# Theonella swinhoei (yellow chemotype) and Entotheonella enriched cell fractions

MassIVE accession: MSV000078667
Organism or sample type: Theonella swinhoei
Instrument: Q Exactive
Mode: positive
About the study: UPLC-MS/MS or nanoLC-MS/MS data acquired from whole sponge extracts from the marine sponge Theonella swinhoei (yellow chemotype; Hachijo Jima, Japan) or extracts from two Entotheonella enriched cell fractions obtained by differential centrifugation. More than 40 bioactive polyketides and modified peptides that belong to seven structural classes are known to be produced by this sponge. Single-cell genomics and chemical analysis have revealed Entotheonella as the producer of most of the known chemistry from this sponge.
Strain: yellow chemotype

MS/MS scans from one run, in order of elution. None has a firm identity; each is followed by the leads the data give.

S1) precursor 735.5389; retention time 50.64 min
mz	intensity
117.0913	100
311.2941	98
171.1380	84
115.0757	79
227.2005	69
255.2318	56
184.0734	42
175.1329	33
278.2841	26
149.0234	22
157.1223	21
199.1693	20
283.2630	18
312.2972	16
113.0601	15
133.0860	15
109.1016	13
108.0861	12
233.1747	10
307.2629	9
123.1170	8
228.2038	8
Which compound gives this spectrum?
Ranked ion formulas (unconfirmed): C43H75O9+ (score 0.42, explains 89%).

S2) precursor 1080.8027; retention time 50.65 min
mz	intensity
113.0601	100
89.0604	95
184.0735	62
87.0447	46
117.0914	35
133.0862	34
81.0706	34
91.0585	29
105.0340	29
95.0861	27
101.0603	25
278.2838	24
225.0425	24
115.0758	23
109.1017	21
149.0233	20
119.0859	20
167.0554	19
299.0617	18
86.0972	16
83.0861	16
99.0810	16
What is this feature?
By mass alone: 89.0604 C4H9O2+, 87.0447 C4H7O2+, 86.0972 C5H12N+, 83.0861 C6H11+, 81.0706 C6H9+. Commonly read as 89.0604 (polyethylene glycol unit), though other structures fit.

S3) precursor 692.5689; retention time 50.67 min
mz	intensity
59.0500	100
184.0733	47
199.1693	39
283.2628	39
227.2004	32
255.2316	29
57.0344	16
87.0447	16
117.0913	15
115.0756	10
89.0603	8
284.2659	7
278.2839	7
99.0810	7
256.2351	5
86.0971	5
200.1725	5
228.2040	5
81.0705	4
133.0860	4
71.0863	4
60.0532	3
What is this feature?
By mass alone: 89.0603 C4H9O2+, 87.0447 C4H7O2+, 86.0971 C5H12N+, 59.0500 C3H7O+, 57.0344 C3H5O+.

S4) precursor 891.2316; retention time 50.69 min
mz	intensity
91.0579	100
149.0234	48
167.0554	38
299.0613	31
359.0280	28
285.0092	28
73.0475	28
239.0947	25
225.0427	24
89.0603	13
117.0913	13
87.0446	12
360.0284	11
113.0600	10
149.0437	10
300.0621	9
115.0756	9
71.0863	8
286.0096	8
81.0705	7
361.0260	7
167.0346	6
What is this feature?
Reads as siloxane background ion. A better scan would help confirm this.

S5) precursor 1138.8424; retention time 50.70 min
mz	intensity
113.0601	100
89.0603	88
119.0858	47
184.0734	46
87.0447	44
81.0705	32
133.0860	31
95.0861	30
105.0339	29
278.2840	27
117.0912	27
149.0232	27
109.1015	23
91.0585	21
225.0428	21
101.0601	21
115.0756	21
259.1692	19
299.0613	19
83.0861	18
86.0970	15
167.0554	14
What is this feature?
By mass alone: 89.0603 C4H9O2+, 87.0447 C4H7O2+, 86.0970 C5H12N+, 83.0861 C6H11+, 81.0705 C6H9+. Commonly read as 89.0603 (polyethylene glycol unit), though other structures fit.

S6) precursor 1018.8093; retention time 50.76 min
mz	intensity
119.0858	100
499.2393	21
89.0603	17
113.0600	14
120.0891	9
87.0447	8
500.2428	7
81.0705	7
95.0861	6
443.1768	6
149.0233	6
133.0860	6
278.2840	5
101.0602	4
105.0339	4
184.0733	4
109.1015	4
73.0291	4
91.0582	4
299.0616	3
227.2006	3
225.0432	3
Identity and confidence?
By mass alone: 89.0603 C4H9O2+, 87.0447 C4H7O2+, 81.0705 C6H9+. Commonly read as 89.0603 (polyethylene glycol unit), though other structures fit.

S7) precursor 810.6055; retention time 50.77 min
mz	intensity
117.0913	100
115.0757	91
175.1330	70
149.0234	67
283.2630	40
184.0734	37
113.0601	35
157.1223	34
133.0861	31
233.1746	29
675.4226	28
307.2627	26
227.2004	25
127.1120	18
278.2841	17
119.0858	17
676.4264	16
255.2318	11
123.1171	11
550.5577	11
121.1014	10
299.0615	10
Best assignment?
Unassigned.

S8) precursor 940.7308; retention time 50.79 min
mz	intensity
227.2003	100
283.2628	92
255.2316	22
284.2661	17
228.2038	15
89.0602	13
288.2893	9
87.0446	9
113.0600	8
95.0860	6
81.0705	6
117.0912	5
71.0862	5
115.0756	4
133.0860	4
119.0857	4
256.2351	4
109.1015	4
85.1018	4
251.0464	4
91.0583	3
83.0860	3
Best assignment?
Tentatively CCCCCCCCCCCCCCCC(=O)OCCOCCOCCOCCOCCOCCOCCOCCOCCOCCOCCOC(=O)CCCCCCCCCCC or a related isomer (C50H98O14, [M+NH4]+). Likely class: Glycerolipids. A better scan would help confirm this.
Possible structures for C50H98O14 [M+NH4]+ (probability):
  0.57 CCCCCCCCCCCCCCCC(=O)OCCOCCOCCOCCOCCOCCOCCOCCOCCOCCOCCOC(=O)CCCCCCCCCCC
  0.43 something else
Annotated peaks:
  m/z 71.0862 C5H11+
  m/z 81.0705 C6H9+
  m/z 87.0446 C4H7O2+
  m/z 95.0860 C7H11+
  m/z 113.0600 C6H9O2+
  m/z 115.0756 C6H11O2+
  m/z 117.0912 C6H13O2+
  m/z 227.2003 C14H27O2+
  m/z 255.2316 C16H31O2+
  m/z 283.2628 C18H35O2+
  m/z 288.2893 C17H38NO2+

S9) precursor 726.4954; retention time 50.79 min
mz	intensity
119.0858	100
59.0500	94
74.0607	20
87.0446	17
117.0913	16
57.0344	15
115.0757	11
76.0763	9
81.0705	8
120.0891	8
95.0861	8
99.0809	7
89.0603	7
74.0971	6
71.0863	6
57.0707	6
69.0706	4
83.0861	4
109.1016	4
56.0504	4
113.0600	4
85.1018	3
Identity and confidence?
By mass alone: 89.0603 C4H9O2+, 87.0446 C4H7O2+, 81.0705 C6H9+, 76.0763 C3H10NO+, 74.0971 C4H12N+, 74.0607 C3H8NO+, 71.0863 C5H11+, 59.0500 C3H7O+, 57.0707 C4H9+, 57.0344 C3H5O+. Ranked ion formulas (unconfirmed): C43H68NO8+ (score 0.10, explains 96%).

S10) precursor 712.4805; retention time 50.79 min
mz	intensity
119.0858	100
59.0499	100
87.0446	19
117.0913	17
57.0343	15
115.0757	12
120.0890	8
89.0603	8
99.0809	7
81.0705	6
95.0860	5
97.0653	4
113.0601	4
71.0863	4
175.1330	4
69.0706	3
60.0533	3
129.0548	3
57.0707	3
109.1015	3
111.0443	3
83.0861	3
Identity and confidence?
By mass alone: 89.0603 C4H9O2+, 87.0446 C4H7O2+, 59.0499 C3H7O+, 57.0343 C3H5O+. Ranked ion formulas (unconfirmed): C42H66NO8+ (score 0.08, explains 93%).

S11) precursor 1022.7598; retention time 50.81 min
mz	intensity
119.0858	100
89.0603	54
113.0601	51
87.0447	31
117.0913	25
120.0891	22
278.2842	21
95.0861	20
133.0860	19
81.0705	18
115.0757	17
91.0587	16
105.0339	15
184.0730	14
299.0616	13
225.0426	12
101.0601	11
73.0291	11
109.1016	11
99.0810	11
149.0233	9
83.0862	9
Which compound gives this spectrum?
Tentative composition C51H108NO18+. This spectrum alone may not be enough to confirm it.
Annotated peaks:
  m/z 73.0291 C3H5O2+
  m/z 81.0705 C6H9+
  m/z 83.0862 C6H11+
  m/z 87.0447 C4H7O2+
  m/z 89.0603 C4H9O2+
  m/z 95.0861 C7H11+
  m/z 99.0810 C6H11O+
  m/z 101.0601 C5H9O2+
  m/z 105.0339 C7H5O+
  m/z 109.1016 C8H13+
  m/z 113.0601 C6H9O2+
  m/z 115.0757 C6H11O2+
  m/z 117.0913 C6H13O2+
  m/z 119.0858 C9H11+
  m/z 278.2842 C19H36N+

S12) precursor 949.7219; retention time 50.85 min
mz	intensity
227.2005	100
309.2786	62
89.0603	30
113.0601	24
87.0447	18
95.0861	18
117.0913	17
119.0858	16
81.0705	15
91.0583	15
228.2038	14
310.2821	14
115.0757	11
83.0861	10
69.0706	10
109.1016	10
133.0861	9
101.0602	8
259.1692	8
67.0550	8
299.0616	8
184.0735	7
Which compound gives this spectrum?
By mass alone: 89.0603 C4H9O2+, 87.0447 C4H7O2+, 83.0861 C6H11+, 81.0705 C6H9+, 69.0706 C5H9+, 67.0550 C5H7+. Commonly read as 89.0603 (polyethylene glycol unit), though other structures fit.

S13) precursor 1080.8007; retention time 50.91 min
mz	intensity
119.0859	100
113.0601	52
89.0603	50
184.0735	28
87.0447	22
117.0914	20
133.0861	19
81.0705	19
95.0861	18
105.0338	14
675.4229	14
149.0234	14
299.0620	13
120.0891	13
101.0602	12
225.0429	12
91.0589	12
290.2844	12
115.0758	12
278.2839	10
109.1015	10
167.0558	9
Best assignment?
By mass alone: 89.0603 C4H9O2+, 87.0447 C4H7O2+, 81.0705 C6H9+. Commonly read as 89.0603 (polyethylene glycol unit), though other structures fit.

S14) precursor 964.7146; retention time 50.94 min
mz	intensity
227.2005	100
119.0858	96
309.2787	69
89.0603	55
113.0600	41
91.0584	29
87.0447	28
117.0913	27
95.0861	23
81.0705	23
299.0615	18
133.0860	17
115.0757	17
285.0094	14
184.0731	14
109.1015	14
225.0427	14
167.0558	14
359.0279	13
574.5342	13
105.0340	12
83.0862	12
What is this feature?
Tentative composition C48H102NO17+. This spectrum alone may not be enough to confirm it.
Possible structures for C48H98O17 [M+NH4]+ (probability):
  0.10 CCCCCCCCCCOCC(C)OCC(C)OCC(C)OCC(C)OCC(C)OCC(C)OCCOCCOCCOCCOCCOCCOCCOCCOCCOCCO (in silico)
  0.90 something else
Annotated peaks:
  m/z 81.0705 C6H9+
  m/z 83.0862 C6H11+
  m/z 87.0447 C4H7O2+
  m/z 89.0603 C4H9O2+
  m/z 95.0861 C7H11+
  m/z 105.0340 C7H5O+
  m/z 109.1015 C8H13+
  m/z 113.0600 C6H9O2+
  m/z 115.0757 C6H11O2+
  m/z 117.0913 C6H13O2+
  m/z 119.0858 C9H11+
  m/z 167.0558 C5H11O6+
  m/z 227.2005 C14H27O2+
  m/z 285.0094 C7H9O12+
  m/z 309.2787 C20H37O2+

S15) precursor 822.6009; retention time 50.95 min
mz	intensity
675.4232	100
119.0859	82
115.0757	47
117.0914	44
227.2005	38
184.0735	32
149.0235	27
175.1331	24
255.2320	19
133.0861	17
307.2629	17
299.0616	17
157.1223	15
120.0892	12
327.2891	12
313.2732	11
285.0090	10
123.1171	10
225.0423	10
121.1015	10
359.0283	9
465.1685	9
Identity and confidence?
Tentative composition C47H85NO8P+.
Annotated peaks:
  m/z 115.0757 C6H11O2+
  m/z 117.0914 C6H13O2+
  m/z 119.0859 C9H11+
  m/z 121.1015 C9H13+
  m/z 123.1171 C9H15+
  m/z 157.1223 C9H17O2+
  m/z 175.1331 C9H19O3+
  m/z 184.0735 C5H15NO4P+
  m/z 227.2005 C14H27O2+
  m/z 255.2320 C16H31O2+
  m/z 307.2629 C20H35O2+
  m/z 313.2732 C19H37O3+
  m/z 327.2891 C20H39O3+
